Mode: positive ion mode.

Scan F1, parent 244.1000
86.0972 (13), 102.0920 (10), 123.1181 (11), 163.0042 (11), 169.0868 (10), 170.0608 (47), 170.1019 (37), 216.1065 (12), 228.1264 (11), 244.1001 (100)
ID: Small ions: 169.0868 C9H13O3+, 102.0920 C5H12NO+, 86.0972 C5H12N+. RT 2.6 min.

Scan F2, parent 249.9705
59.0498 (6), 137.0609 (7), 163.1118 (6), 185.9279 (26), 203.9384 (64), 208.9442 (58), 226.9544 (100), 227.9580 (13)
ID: Likely inorganic or metal-containing ion. Confidence 0.80. RT 2.6 min.

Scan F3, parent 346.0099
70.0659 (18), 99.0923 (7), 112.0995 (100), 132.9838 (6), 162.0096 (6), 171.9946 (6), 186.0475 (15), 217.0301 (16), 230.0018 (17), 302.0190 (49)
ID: Reads as iron adduct ion (FeC10H14N2O8+). This scan alone may not settle the call. Confidence 0.67. RT 2.6 min.

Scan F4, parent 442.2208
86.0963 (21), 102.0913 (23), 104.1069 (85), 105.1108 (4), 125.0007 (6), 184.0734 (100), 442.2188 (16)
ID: Tentatively the lipid LPC 10:1;O2 (C18H36NO9P, [M+H]+). Confidence 0.58. RT 2.6 min.
Peak assignments: 86.0963 C5H12N+; 102.0913 C5H12NO+; 104.1069 C5H14NO+; 125.0007 C2H6O4P+; 184.0734 C5H15NO4P+; 442.2188 C18H37NO9P+ (precursor)

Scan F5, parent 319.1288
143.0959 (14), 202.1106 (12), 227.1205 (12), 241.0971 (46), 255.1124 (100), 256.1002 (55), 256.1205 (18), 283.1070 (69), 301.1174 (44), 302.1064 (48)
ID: C16H19N2O5+; most likely C16H18N2O5 as [M+H]+. No structure assigned. Confidence 0.88. RT 2.6 min.
Peak assignments: 202.1106 C12H14N2O+•; 241.0971 C14H13N2O2+ (loss of C2H6O3); 255.1124 C15H15N2O2+ (loss of CH2O2 + H2O); 256.1205 C15H16N2O2+•; 283.1070 C16H15N2O3+ (loss of 2 H2O); 301.1174 C16H17N2O4+ (loss of H2O)
Chance of each structure for C16H18N2O5 [M+H]+: C=CC1=C(C)C(=O)NC1=CC1(O)NC(=O)C(CCC(=O)O)=C1C 0.16; C=CC1=C(C)C(=O)NC1(O)C=C1NC(=O)C(CCC(=O)O)=C1C 0.15; C=CC1=C(C)C(O)(C=C2NC(=O)C(CCC(=O)O)=C2C)NC1=O 0.12; C=CC1=C(C)C(=CC2(O)NC(=O)C(CCC(=O)O)=C2C)NC1=O 0.12; none of these 0.45

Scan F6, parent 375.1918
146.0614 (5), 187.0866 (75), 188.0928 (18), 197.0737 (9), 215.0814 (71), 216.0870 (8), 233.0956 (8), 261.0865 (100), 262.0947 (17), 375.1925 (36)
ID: Best ion formula, uncertain: C20H27N2O5+. This scan alone may not settle the call. Confidence 0.84. RT 2.6 min.
Peak assignments: 187.0866 C11H11N2O+; 215.0814 C12H11N2O2+; 233.0956 C17H13O+; 261.0865 C13H13N2O4+; 262.0947 C13H14N2O4+•; 375.1925 C20H27N2O5+ (precursor)
Chance of each structure for C20H26N2O5 [M+H]+: CC(C)CC1(C(=O)O)NC(c2ccccc2O)C2C(=O)N(C(C)C)C(=O)C21 0.12; none of these 0.88

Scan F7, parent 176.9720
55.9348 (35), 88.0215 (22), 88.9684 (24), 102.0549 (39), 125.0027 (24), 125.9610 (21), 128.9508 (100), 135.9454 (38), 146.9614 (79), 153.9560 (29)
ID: Likely inorganic or metal-containing ion. Confidence 0.80. RT 2.7 min.

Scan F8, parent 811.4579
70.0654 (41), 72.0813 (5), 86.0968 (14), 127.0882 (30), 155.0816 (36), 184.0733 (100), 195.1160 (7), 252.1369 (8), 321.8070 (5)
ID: Small ions: 155.0816 C7H11N2O2+, 86.0968 C5H12N+, 70.0654 C4H8N+. RT 2.7 min.

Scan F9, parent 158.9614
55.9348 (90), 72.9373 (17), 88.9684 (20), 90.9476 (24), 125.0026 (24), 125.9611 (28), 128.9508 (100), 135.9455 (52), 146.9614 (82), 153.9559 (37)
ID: Likely inorganic or metal-containing ion. Confidence 0.80. RT 2.7 min.

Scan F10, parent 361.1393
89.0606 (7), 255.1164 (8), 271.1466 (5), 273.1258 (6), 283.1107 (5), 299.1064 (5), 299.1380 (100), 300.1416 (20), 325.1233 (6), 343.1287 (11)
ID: C18H21N2O6+; most likely C18H20N2O6 as [M+H]+. No structure assigned. This scan alone may not settle the call. Confidence 0.70. RT 2.7 min.
Peak assignments: 89.0606 C4H9O2+; 299.1380 C17H19N2O3+ (loss of CH2O3); 343.1287 C18H19N2O5+ (loss of H2O)

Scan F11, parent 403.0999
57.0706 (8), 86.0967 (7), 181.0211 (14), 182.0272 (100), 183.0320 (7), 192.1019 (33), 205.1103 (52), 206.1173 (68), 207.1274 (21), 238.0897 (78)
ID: Small ions: 86.0967 C5H12N+, 57.0706 C4H9+. RT 2.7 min.

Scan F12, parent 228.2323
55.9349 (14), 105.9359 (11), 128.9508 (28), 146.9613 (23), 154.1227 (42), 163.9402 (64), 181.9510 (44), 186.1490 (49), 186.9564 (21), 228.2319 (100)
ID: Best ion formula, uncertain: C14H30NO+. This scan alone may not settle the call. Some main peaks are unassigned, so the spectrum may be mixed. RT 2.7 min.

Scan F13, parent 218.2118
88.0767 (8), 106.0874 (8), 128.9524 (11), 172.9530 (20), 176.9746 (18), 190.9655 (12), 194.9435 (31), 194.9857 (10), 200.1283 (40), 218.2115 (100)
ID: The ion is C12H28NO2+. This scan alone may not settle the call. Some main peaks are unassigned, so the spectrum may be mixed. RT 2.7 min.

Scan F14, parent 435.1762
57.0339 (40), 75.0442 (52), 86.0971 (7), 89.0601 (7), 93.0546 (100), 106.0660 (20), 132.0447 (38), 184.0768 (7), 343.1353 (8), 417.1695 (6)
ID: Best ion formula, uncertain: C21H27N2O8+. Confidence 0.63. RT 2.7 min.
Peak assignments: 57.0339 C3H5O+; 75.0442 C3H7O2+; 86.0971 C5H12N+; 89.0601 C4H9O2+; 93.0546 C3H9O3+; 106.0660 C7H8N+; 132.0447 C8H6NO+
Chance of each structure for C21H26N2O8 [M+H]+: O=C(Nc1ccc(Cc2ccc(NC(=O)OCC(O)CO)cc2)cc1)OCC(O)CO (in silico) 0.18; none of these 0.82

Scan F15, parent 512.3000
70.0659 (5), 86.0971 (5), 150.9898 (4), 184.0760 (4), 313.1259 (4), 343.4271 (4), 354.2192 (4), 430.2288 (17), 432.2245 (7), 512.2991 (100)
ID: Small ions: 86.0971 C5H12N+, 70.0659 C4H8N+. RT 2.8 min.

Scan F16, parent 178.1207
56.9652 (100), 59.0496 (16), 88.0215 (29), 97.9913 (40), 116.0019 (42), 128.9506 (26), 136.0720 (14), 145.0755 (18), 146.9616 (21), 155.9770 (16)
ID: Best ion formula, uncertain: C9H17NNaO+. This ion alone may not settle the call. Some main peaks are unassigned, so the spectrum may be mixed. RT 2.8 min.

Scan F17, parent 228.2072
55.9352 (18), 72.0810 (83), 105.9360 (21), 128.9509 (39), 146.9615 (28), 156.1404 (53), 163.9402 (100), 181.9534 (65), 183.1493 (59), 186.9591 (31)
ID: Best ion formula, uncertain: C12H26N3O+. This scan alone may not settle the call. Some main peaks are unassigned, so the spectrum may be mixed. RT 2.8 min.

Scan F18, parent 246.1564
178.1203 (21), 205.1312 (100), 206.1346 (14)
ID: Best ion formula, uncertain: C12H21N3NaO+. This ion alone may not settle the call. Confidence 0.62. RT 2.8 min.
Peak assignments: 178.1203 C9H17NNaO+ (loss of C3H4N2); 205.1312 C10H18N2NaO+ (loss of C2H3N)

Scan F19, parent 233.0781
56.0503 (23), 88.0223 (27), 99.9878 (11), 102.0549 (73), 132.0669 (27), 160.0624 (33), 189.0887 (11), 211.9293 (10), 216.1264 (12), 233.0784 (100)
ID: The ion is C11H14NaO4+. This ion alone may not settle the call. Some main peaks are unassigned, so the spectrum may be mixed. RT 2.8 min.

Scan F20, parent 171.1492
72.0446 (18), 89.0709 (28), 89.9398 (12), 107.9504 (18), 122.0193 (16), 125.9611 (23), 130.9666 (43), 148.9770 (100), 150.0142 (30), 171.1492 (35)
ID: Best ion formula, uncertain: C9H19N2O+. Some main peaks are unassigned, so the spectrum may be mixed. RT 2.8 min.

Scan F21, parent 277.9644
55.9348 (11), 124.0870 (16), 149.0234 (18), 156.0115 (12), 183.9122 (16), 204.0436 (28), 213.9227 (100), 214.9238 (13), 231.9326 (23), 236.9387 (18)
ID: Likely inorganic or metal-containing ion. Confidence 0.80. RT 2.8 min.

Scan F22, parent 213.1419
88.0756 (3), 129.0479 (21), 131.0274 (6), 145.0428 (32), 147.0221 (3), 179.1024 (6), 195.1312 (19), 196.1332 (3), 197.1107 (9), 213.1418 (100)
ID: Neutral losses: H2O to 195.1312. RT 2.8 min.

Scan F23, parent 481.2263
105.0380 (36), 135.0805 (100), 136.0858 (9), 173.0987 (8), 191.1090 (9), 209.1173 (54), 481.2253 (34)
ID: Best ion formula, uncertain: C25H37O7S+. Confidence 0.57. RT 2.8 min.
Peak assignments: 135.0805 C9H11O+; 173.0987 C9H17OS+; 191.1090 C9H19O2S+; 209.1173 C12H17O3+; 481.2253 C25H37O7S+ (precursor)
Chance of each structure for C25H36O7S [M+H]+: CSCC(O)COCC(O)COc1ccc(C(C)(C)c2ccc(OCC(O)CO)cc2)cc1 (in silico) 0.14; none of these 0.86

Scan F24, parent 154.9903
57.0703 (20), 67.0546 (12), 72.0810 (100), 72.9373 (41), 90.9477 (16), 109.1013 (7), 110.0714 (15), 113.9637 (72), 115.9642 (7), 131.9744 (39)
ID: Reads as iron adduct ion (FeC4H7N2O+). Confidence 0.94. RT 2.8 min.

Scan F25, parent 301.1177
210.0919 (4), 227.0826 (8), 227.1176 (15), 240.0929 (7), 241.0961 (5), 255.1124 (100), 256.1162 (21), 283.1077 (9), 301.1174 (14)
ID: C16H17N2O4+; most likely C16H16N2O4 as [M+H]+. No structure assigned. Confidence 0.89. RT 2.9 min.
Peak assignments: 210.0919 C14H12NO+ (loss of C2H5NO3); 227.0826 C13H11N2O2+ (loss of C3H6O2); 227.1176 C14H15N2O+ (loss of C2H2O3); 241.0961 C14H13N2O2+ (loss of C2H4O2); 255.1124 C15H15N2O2+ (loss of CH2O2); 283.1077 C16H15N2O3+ (loss of H2O); 301.1174 C16H17N2O4+ (precursor)

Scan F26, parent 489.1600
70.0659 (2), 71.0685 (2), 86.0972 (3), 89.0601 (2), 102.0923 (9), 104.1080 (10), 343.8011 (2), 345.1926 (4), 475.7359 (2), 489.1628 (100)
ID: Small ions: 102.0923 C5H12NO+, 89.0601 C4H9O2+, 86.0972 C5H12N+, 70.0659 C4H8N+. RT 2.9 min.

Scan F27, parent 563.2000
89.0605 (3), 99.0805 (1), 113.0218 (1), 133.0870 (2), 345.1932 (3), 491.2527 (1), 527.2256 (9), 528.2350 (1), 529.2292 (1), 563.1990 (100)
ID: Small ions: 89.0605 C4H9O2+. RT 2.9 min.

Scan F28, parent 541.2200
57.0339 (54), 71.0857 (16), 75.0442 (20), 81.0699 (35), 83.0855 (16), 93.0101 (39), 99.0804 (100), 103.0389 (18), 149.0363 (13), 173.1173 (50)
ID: Small ions: 103.0389 C4H7O3+, 83.0855 C6H11+, 81.0699 C6H9+, 75.0442 C3H7O2+, 71.0857 C5H11+, 57.0339 C3H5O+. Tentative formulas, best first: C26H38O10P+ (score 0.20, explains 94%). RT 2.9 min.

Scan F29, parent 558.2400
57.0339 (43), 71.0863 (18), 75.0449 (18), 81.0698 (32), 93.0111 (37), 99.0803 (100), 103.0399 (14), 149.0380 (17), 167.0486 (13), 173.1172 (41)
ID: Small ions: 81.0698 C6H9+, 75.0449 C3H7O2+, 71.0863 C5H11+, 57.0339 C3H5O+. RT 2.9 min.

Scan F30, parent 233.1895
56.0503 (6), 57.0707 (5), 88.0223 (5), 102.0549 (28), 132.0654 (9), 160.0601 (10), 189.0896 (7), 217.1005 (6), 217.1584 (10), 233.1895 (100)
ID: Small ions: 57.0707 C4H9+. RT 2.9 min.

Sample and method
Organism or sample type: Homo sapiens
Acquired on: Q Exactive
Preparation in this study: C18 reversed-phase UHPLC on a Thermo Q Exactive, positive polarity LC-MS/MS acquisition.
Material: blood plasma
Method: C18 RP-UHPLC, positive mode, Q Exactive
Study: ONR HumanStudy
MassIVE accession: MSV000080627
